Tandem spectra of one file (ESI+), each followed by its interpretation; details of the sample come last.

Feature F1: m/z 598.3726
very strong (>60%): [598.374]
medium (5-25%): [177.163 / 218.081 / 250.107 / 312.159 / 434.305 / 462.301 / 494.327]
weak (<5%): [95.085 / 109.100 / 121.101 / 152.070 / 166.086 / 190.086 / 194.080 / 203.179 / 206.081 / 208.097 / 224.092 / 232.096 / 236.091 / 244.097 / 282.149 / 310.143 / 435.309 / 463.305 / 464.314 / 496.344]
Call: Small ions: 95.085 C7H11+. Tentative formulas, best first: C35H52NO7+ (100% of fragment height). tR 820 s.

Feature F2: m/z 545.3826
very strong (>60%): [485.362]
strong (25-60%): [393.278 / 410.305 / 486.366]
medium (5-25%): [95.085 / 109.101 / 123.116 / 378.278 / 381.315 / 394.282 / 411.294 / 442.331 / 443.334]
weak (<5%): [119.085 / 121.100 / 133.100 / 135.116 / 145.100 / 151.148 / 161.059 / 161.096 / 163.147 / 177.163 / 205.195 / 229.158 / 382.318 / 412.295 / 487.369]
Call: C33H53O6+; most likely C33H52O6 as [M+H]+. No structure assigned. tR 827 s.
Fragment ions: m/z 95.085 C7H11+ | m/z 109.101 C8H13+ | m/z 381.315 C27H41O+ | m/z 485.362 C31H49O4+ (C2H4O2 lost)

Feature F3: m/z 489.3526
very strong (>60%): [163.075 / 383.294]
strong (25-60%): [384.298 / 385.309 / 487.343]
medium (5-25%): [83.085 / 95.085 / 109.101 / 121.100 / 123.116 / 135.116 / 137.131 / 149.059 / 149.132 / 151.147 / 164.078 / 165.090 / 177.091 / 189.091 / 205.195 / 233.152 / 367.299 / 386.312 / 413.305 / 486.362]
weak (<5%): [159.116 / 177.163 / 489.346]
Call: Small ions: 149.132 C11H17+, 109.101 C8H13+, 95.085 C7H11+, 83.085 C6H11+. tR 826 s.

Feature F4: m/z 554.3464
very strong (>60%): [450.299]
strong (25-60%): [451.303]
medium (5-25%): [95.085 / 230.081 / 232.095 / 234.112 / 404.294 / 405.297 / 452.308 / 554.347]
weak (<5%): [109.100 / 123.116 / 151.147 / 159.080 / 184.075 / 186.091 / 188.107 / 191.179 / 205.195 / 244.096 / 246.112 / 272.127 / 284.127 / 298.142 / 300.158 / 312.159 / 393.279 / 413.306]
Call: Small ions: 95.085 C7H11+. Tentative formulas, best first: C33H48NO6+ (100% of fragment height); C26H53NO9P+ (97% of fragment height). tR 827 s.

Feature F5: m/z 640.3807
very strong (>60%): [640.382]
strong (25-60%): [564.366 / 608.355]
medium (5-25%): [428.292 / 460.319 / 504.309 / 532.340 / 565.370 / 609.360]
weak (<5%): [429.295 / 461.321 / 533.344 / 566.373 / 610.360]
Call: Best ion formula, uncertain: C35H55NNaO8+. tR 850 s.
Fragment ions: m/z 428.292 C28H39NNaO+ | m/z 460.319 C29H43NNaO2+ | m/z 608.355 C34H51NNaO7+ (CH4O lost) | m/z 640.382 precursor

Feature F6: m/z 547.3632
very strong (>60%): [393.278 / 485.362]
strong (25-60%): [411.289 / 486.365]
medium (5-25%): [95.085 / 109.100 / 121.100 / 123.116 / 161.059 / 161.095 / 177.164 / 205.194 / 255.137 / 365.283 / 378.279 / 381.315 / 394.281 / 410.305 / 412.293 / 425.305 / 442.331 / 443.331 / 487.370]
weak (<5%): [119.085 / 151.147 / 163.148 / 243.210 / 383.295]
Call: Best ion formula, uncertain: C32H51O7+. tR 824 s.
Fragment ions: m/z 95.085 C7H11+ | m/z 109.100 C8H13+ | m/z 119.085 C9H11+ | m/z 161.059 C10H9O2+ | m/z 161.095 C11H13O+ | m/z 163.148 C12H19+ | m/z 177.164 C13H21+ | m/z 243.210 C18H27+ | m/z 255.137 C17H19O2+ | m/z 365.283 C26H37O+ | m/z 381.315 C27H41O+ | m/z 383.295 C26H39O2+ | m/z 411.289 C27H39O3+ | m/z 425.305 C28H41O3+ | m/z 485.362 C31H49O4+ (CH2O3 lost)

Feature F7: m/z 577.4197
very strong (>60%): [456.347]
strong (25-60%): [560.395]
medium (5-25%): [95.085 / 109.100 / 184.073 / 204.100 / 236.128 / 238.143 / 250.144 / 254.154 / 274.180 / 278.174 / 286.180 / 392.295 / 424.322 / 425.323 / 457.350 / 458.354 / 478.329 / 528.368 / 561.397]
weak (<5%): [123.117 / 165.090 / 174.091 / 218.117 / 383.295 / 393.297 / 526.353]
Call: Best ion formula, uncertain: C33H57N2O6+. tR 816 s.
Fragment ions: m/z 95.085 C7H11+ | m/z 109.100 C8H13+ | m/z 165.090 C10H13O2+ | m/z 174.091 C11H12NO+ | m/z 204.100 C12H14NO2+ | m/z 218.117 C13H16NO2+ | m/z 236.128 C13H18NO3+ | m/z 238.143 C13H20NO3+ | m/z 250.144 C14H20NO3+ | m/z 254.154 C17H20NO+ | m/z 274.180 C17H24NO2+ | m/z 278.174 C16H24NO3+ | m/z 286.180 C18H24NO2+ | m/z 383.295 C26H39O2+ | m/z 456.347 C29H46NO3+ | m/z 478.329 C31H44NO3+ (C2H13NO3 lost) | m/z 528.368 C32H50NO5+ (CH7NO lost) | m/z 560.395 C33H54NO6+ (NH3 lost)

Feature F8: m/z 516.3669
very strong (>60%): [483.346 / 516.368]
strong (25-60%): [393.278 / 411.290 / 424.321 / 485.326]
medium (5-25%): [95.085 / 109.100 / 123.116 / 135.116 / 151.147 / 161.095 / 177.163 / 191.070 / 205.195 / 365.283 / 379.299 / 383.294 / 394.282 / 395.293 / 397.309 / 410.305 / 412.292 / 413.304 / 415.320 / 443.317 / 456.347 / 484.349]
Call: Neutral losses: CH5N to 485.326, C2H4O2 to 456.347. Small ions: 95.085 C7H11+. tR 827 s.

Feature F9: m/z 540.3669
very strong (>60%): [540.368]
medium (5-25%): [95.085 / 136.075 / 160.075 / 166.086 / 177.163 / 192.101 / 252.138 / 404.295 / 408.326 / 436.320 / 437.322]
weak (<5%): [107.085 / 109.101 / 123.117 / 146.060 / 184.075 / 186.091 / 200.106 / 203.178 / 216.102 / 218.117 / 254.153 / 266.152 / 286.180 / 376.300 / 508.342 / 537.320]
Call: Neutral losses: CH4O to 508.342, C5H8O4 to 408.326. Small ions: 109.101 C8H13+, 107.085 C8H11+, 95.085 C7H11+. Tentative formulas, best first: C33H50NO5+ (100% of fragment height). tR 840 s.

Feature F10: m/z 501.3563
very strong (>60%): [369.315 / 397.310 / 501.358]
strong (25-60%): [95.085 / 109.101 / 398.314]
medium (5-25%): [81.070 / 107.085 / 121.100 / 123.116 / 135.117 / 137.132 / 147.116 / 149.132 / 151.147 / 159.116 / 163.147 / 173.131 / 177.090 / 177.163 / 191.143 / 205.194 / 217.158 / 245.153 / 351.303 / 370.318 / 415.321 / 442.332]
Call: Tentatively CCC1(C)CCCC2(C)C1CCC1(C)C2CC(OC(=O)CC(C)O)C2(C)C3=C(CCC12)C(C)OC3=O or a related isomer (C31H48O5, [M+H]+). tR 832 s.
Candidates for C31H48O5 [M+H]+, with the chance of each: CCC1(C)CCCC2(C)C1CCC1(C)C2CC(OC(=O)CC(C)O)C2(C)C3=C(CCC12)C(C)OC3=O: 0.28 | not listed: 0.72
Fragment ions: m/z 81.070 C6H9+ | m/z 95.085 C7H11+ | m/z 107.085 C8H11+ | m/z 109.101 C8H13+ | m/z 147.116 C11H15+ | m/z 149.132 C11H17+ | m/z 159.116 C12H15+ | m/z 163.147 C12H19+ | m/z 173.131 C13H17+ | m/z 177.090 C11H13O2+ | m/z 177.163 C13H21+ | m/z 191.143 C13H19O+ | m/z 217.158 C15H21O+ | m/z 245.153 C16H21O2+ | m/z 351.303 C26H39+ | m/z 369.315 C26H41O+ | m/z 397.310 C27H41O2+ | m/z 415.321 C27H43O3+ (C4H6O2 lost) | m/z 501.358 precursor

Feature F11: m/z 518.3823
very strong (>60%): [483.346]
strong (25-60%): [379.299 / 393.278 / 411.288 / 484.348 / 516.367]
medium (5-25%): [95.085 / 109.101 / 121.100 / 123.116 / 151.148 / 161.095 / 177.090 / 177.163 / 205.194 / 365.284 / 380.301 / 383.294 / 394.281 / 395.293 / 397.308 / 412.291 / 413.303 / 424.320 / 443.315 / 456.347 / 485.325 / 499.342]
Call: C31H52NO5+; most likely C31H48O5 as [M+NH4]+. No structure assigned. tR 826 s.

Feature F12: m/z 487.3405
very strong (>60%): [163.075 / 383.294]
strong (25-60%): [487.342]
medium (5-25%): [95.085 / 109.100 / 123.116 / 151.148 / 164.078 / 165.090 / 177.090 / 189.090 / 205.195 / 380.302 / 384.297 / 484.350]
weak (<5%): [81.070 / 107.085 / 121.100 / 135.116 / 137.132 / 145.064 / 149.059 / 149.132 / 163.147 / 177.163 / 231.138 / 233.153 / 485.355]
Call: C30H47O5+; most likely C30H46O5 as [M+H]+. No structure assigned. tR 822 s.
Candidates for C30H46O5 [M+H]+, with the chance of each: CC(=O)C1=CCC2C3(C)CCC4C(C)(C)CCCC4(C)C3CC(OC(=O)CC(C)O)C2(C)C1C=O: 0.06 | CCC1(C)CCCC2(C)C1CCC1(C)C3CC(=O)C(C(C)=O)=CC3(C)C(OC(=O)CC(C)O)CC21 (in silico): 0.05 | not listed: 0.89
Fragment ions: m/z 81.070 C6H9+ | m/z 95.085 C7H11+ | m/z 109.100 C8H13+ | m/z 149.059 C9H9O2+ | m/z 163.075 C10H11O2+ | m/z 165.090 C10H13O2+ | m/z 177.090 C11H13O2+ | m/z 177.163 C13H21+ | m/z 189.090 C12H13O2+ | m/z 231.138 C15H19O2+ | m/z 233.153 C15H21O2+ | m/z 383.294 C26H39O2+ | m/z 487.342 precursor

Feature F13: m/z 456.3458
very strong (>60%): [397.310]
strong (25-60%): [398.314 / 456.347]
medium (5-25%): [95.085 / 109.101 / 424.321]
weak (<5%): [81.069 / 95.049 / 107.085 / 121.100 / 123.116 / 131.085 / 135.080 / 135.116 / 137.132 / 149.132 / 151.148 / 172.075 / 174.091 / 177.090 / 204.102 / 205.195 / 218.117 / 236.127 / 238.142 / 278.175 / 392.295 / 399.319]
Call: Best ion formula, uncertain: C29H46NO3+. tR 817 s.
Fragment ions: m/z 95.049 C6H7O+ | m/z 95.085 C7H11+ | m/z 109.101 C8H13+ | m/z 135.080 C9H11O+ | m/z 204.102 C12H14NO2+ | m/z 392.295 C27H38NO+ (C2H8O2 lost) | m/z 397.310 C27H41O2+ (C2H5NO lost) | m/z 424.321 C28H42NO2+ (CH4O lost) | m/z 456.347 precursor

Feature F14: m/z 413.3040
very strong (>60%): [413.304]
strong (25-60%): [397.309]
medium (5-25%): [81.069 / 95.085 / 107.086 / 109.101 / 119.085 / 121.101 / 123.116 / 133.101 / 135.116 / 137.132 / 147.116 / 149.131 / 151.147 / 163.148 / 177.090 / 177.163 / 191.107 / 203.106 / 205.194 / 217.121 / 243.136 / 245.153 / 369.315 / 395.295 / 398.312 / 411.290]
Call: Composition C27H41O3+; not identified further. tR 837 s.
Fragment ions: m/z 81.069 C6H9+ | m/z 95.085 C7H11+ | m/z 107.086 C8H11+ | m/z 109.101 C8H13+ | m/z 119.085 C9H11+ | m/z 133.101 C10H13+ | m/z 147.116 C11H15+ | m/z 149.131 C11H17+ | m/z 163.148 C12H19+ | m/z 177.090 C11H13O2+ | m/z 177.163 C13H21+ | m/z 191.107 C12H15O2+ | m/z 203.106 C13H15O2+ | m/z 217.121 C14H17O2+ | m/z 243.136 C16H19O2+ | m/z 245.153 C16H21O2+ | m/z 369.315 C26H41O+ (CO2 lost) | m/z 395.295 C27H39O2+ (H2O lost) | m/z 413.304 precursor

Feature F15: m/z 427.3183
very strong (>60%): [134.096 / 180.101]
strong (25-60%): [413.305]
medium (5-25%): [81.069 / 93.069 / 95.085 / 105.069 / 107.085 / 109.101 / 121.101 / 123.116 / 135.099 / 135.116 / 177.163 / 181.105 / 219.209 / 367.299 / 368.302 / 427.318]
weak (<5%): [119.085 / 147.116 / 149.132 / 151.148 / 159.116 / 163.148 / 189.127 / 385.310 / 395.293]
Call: Best ion formula, uncertain: C28H43O3+. This spectrum alone may not be enough to confirm it. Some main peaks are unassigned, so the spectrum may be mixed. tR 834 s.

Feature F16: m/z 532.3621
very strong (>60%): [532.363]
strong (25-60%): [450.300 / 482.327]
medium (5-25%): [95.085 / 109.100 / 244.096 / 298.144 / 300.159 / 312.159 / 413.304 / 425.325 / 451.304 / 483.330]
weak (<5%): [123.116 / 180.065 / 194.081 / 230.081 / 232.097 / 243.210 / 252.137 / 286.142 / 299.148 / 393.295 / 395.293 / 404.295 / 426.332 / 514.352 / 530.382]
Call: Small ions: 95.085 C7H11+. tR 817 s.

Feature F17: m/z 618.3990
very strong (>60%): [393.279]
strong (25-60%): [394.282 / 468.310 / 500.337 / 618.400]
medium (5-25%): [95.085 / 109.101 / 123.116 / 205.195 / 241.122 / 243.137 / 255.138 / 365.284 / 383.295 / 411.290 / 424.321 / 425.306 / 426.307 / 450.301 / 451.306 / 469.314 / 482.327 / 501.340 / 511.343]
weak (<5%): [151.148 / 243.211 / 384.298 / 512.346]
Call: C35H56NO8+; most likely C35H55NO8 as [M+H]+. No structure assigned. tR 837 s.
Fragment ions: m/z 95.085 C7H11+ | m/z 109.101 C8H13+ | m/z 241.122 C16H17O2+ | m/z 243.137 C16H19O2+ | m/z 243.211 C18H27+ | m/z 255.138 C17H19O2+ | m/z 365.284 C26H37O+ | m/z 383.295 C26H39O2+ | m/z 393.279 C27H37O2+ | m/z 411.290 C27H39O3+ | m/z 424.321 C28H42NO2+ | m/z 425.306 C28H41O3+ | m/z 468.310 C29H42NO4+ | m/z 482.327 C30H44NO4+ | m/z 500.337 C30H46NO5+ | m/z 511.343 C32H47O5+ | m/z 618.400 precursor

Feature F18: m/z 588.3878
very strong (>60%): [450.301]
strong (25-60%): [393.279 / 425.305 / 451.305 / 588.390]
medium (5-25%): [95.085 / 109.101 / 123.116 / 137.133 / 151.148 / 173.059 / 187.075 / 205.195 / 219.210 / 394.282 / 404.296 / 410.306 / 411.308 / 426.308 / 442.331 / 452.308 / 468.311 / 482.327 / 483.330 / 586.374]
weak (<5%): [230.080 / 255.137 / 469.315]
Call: Best ion formula, uncertain: C34H54NO7+. tR 848 s.
Fragment ions: m/z 95.085 C7H11+ | m/z 109.101 C8H13+ | m/z 173.059 C11H9O2+ | m/z 187.075 C12H11O2+ | m/z 219.210 C16H27+ | m/z 230.080 C13H12NO3+ | m/z 255.137 C17H19O2+ | m/z 393.279 C27H37O2+ | m/z 410.306 C27H40NO2+ | m/z 425.305 C28H41O3+ | m/z 442.331 C28H44NO3+ | m/z 468.311 C29H42NO4+ | m/z 482.327 C30H44NO4+ | m/z 588.390 precursor

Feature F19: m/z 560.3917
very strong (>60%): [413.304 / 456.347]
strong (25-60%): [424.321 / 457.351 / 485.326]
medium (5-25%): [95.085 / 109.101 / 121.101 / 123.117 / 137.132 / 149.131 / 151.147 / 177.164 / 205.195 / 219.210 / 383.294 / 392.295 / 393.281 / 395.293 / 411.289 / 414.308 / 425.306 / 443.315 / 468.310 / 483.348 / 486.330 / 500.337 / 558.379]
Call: Best ion formula, uncertain: C33H54NO6+. Another ion of the same compound would help confirm this. tR 828 s.
Fragment ions: m/z 95.085 C7H11+ | m/z 109.101 C8H13+ | m/z 149.131 C11H17+ | m/z 177.164 C13H21+ | m/z 219.210 C16H27+ | m/z 383.294 C26H39O2+ | m/z 395.293 C27H39O2+ | m/z 411.289 C27H39O3+ | m/z 413.304 C27H41O3+ | m/z 424.321 C28H42NO2+ | m/z 425.306 C28H41O3+ | m/z 443.315 C28H43O4+ | m/z 456.347 C29H46NO3+ | m/z 483.348 C31H47O4+ (C2H7NO2 lost) | m/z 485.326 C30H45O5+ (C3H9NO lost) | m/z 500.337 C30H46NO5+ (C3H8O lost)

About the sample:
Organism: Mycale (sponge)
Study design: Marine sponges of many genera from several tropical locations were profiled by LC-MS/MS to study bromotyrosine alkaloids and their link to the microbiome. The design is observational, comparing sponge genera, with technical replicate injections per specimen.
Preparation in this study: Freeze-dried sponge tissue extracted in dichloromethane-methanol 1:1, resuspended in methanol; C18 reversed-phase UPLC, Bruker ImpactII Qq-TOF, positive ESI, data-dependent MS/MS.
Setting: Solomon Islands
Method: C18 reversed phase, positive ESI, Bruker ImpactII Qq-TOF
Extract: dichloromethane-methanol (1:1)
Material: frozen sponge tissue
Dataset: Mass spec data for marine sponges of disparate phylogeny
Tags: Marine sponge, Natural products
